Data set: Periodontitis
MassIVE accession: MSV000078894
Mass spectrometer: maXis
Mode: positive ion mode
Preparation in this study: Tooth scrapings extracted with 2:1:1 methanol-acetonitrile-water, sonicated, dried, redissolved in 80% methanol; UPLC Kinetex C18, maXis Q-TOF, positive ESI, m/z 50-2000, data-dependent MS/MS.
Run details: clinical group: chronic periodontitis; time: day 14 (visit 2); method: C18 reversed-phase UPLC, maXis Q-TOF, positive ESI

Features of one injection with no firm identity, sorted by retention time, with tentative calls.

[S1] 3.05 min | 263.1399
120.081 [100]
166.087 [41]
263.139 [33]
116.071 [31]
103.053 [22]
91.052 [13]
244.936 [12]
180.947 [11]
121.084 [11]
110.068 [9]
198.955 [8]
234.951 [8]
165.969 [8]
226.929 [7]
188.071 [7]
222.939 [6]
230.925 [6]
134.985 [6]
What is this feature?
Ion formula probably C14H19N2O3+. Class: Carboxylic acids and derivatives. Estimated probability 0.61.
Peak assignments: 263.139: C14H19N2O3+ (precursor) | 188.071: C11H10NO2+ (C3H9NO lost) | 166.087: C9H12NO2+ (C5H7NO lost) | 120.081: C8H10N+ | 116.071: C5H10NO2+ | 103.053: C8H7+

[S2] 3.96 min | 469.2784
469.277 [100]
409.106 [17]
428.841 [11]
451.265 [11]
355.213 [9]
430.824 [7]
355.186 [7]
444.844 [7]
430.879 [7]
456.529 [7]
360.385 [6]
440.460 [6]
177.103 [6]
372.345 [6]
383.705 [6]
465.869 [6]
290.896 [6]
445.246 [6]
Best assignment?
Neutral losses: H2O to 451.265.

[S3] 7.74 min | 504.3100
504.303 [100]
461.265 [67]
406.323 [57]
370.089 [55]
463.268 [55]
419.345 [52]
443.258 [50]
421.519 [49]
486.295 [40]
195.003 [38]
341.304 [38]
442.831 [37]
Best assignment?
Tentatively the lipid LPE 18:0 (C23H48NO7P, [M+Na]+). Estimated probability 0.57.
Peak assignments: 504.303: C23H48NNaO7P+ (precursor) | 486.295: C23H46NNaO6P+ (H2O lost) | 461.265: C21H43NaO7P+ (C2H5N lost) | 443.258: C21H41NaO6P+ (C2H7NO lost) | 341.304: C21H41O3+ | 195.003: C3H9NaO6P+
